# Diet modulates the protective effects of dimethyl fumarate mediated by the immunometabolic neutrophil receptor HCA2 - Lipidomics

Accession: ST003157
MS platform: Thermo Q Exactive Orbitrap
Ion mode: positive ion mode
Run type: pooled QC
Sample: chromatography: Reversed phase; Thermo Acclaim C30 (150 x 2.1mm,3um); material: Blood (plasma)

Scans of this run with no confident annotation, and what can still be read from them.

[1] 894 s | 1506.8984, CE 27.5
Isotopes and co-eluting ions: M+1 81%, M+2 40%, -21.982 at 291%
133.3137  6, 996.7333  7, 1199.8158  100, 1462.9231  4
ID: Tentatively CCCCCCCCCCCCCC=CC(O)C(COC1OC(CO)C(OC2OC(CO)C(OC3OC(CO)C(O)C(O)C3NC(C)=O)C(OC3(C(=O)O)CC(O)C(NC(=O)CO)C(C(O)C(O)CO)O3)C2O)C(O)C1O)NC(=O)CCCCCCCCCCCCCCCCCCCCCCC or a related isomer (C73H133N3O27, [M+Na]+).
Ranked candidates for C73H133N3O27 [M+Na]+: 0.21 CCCCCCCCCCCCCC=CC(O)C(COC1OC(CO)C(OC2OC(CO)C(OC3OC(CO)C(O)C(O)C3NC(C)=O)C(OC3(C(=O)O)CC(O)C(NC(=O)CO)C(C(O)C(O)CO)O3)C2O)C(O)C1O)NC(=O)CCCCCCCCCCCCCCCCCCCCCCC; 0.79 other

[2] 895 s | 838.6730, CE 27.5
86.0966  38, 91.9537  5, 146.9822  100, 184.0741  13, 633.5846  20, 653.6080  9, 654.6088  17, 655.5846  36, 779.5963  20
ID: Ion formula probably C46H94N3NaO6P+. Another ion of the same compound would help confirm this. The spectrum may be mixed.

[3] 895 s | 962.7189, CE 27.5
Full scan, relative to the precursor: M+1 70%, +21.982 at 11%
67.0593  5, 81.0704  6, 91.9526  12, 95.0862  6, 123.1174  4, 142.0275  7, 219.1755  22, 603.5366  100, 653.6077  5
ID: Fragments with one fitting formula: 95.0862 C7H11+, 81.0704 C6H9+. No formula scored well. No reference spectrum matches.

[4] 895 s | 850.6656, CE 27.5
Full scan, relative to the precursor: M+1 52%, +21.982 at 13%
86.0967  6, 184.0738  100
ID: Probably PC O-42:5, C50H92NO7P, as [M+H]+.

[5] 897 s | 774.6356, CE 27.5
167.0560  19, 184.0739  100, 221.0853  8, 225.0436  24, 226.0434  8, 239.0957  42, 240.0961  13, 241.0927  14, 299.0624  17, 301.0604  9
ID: [M+H]+ of PC O-36:1, C44H88NO7P. The spectrum may be mixed.

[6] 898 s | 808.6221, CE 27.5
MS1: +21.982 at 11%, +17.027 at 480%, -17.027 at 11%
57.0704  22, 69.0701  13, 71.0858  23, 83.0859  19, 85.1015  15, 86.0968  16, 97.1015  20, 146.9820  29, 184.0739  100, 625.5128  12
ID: Ion formula probably C47H87NO7P+. The call may need more than this one scan.

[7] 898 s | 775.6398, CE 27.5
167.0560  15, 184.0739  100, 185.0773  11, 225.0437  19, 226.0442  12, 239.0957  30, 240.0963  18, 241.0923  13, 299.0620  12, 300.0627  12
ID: The ion is C44H89NO7P+. The selected precursor is its M+1 isotope peak. The spectrum may be mixed.

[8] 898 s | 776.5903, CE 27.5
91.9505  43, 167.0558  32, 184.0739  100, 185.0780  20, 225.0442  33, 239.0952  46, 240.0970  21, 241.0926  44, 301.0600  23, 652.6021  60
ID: Ion formula probably C44H84NNaO6P+. Another ion of the same compound would help confirm this. The spectrum may be mixed.
